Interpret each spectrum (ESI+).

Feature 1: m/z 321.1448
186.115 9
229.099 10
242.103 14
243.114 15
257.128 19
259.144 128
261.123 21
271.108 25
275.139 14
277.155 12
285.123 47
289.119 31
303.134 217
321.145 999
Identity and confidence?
The ion is C16H21N2O5+. This scan alone may not settle the call. Eluted at 3.2 min.
Fragment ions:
  242.103 C11H16NO5+ loss of C5H5N
  257.128 C15H17N2O2+ loss of CH2O2 + H2O
  259.144 C15H19N2O2+ loss of CH2O3
  261.123 C14H17N2O3+ loss of C2H4O2
  271.108 C15H15N2O3+ loss of CH6O2
  275.139 C15H19N2O3+ loss of CH2O2
  277.155 C15H21N2O3+ loss of CO2
  285.123 C16H17N2O3+ loss of 2 H2O
  289.119 C15H17N2O4+ loss of CH4O
  303.134 C16H19N2O4+ loss of H2O
  321.145 C16H21N2O5+ (precursor)

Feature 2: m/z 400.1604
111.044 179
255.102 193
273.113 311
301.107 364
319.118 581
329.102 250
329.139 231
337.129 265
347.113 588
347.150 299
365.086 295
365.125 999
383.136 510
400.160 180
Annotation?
C18H26NO9+; most likely C18H22O9 as [M+NH4]+. No structure assigned. Eluted at 3.3 min.
Fragment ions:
  111.044 C6H7O2+
  255.102 C16H15O3+ loss of C2H11NO6
  273.113 C16H17O4+ loss of C2H9NO5
  301.107 C17H17O5+ loss of CH9NO4
  319.118 C17H19O6+ loss of CH7NO3
  329.102 C18H17O6+ loss of H9NO3
  337.129 C17H21O7+ loss of CH5NO2
  347.113 C18H19O7+ loss of 2 H2O + NH3
  400.160 C18H26NO9+ (precursor)

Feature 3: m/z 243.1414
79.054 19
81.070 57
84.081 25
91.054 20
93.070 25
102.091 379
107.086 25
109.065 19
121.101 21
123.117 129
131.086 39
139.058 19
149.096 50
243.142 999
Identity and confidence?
Ion formula probably C13H23O2S+. This ion alone may not settle the call. Eluted at 3.0 min.

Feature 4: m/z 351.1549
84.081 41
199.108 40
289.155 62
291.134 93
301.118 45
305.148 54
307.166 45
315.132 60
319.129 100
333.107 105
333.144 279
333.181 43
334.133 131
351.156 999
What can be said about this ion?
Ion formula probably C17H23N2O6+. Eluted at 2.9 min.
Fragment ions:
  84.081 C5H10N+
  199.108 C9H15N2O3+ loss of C8H8O3
  289.155 C16H21N2O3+ loss of CH2O3
  291.134 C15H19N2O4+ loss of C2H4O2
  301.118 C16H17N2O4+ loss of CH6O2
  307.166 C16H23N2O4+ loss of CO2
  319.129 C16H19N2O5+ loss of CH4O
  333.144 C17H21N2O5+ loss of H2O
  351.156 C17H23N2O6+ (precursor)

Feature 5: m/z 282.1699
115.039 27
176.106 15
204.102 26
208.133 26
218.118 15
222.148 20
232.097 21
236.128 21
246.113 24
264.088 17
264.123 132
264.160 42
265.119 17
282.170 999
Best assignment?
C15H24NO4+; most likely C15H23NO4 as [M+H]+. No structure assigned. Eluted at 3.0 min.

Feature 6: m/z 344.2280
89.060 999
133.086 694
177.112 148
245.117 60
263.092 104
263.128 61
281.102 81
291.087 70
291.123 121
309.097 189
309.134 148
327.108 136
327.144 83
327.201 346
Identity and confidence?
Likely heptaethylene glycol, OCCOCCOCCOCCOCCOCCOCCO or a close isomer (C14H30O8, [M+NH4]+). Eluted at 3.5 min.
Candidates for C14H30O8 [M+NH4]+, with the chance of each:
  heptaethylene glycol, OCCOCCOCCOCCOCCOCCOCCO (15%)
  none of these (85%)
Fragment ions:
  89.060 C4H9O2+
  133.086 C6H13O3+
  177.112 C8H17O4+ loss of C6H17NO4
  327.201 C14H31O8+ loss of NH3

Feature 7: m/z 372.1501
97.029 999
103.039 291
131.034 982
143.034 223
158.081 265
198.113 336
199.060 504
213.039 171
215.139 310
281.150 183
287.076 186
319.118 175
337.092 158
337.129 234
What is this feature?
Ion formula probably C13H26NO11+. Eluted at 3.0 min.
Fragment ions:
  97.029 C5H5O2+
  103.039 C4H7O3+
  131.034 C5H7O4+
  143.034 C6H7O4+
  158.081 C7H12NO3+
  198.113 C10H16NO3+ loss of C3H10O8
  199.060 C9H11O5+ loss of C4H15NO6
  287.076 C12H15O8+ loss of CH11NO3

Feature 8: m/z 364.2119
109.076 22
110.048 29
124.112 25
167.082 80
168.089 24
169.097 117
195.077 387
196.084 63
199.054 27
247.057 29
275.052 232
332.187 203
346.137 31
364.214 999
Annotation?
Ion formula probably C20H30NO5+. This scan alone may not settle the call. Eluted at 3.5 min.

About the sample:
MS platform: Q Exactive
Material: DOM standard
Run type: standard
Project: Moorea2021 Diel PearlJam Recharge
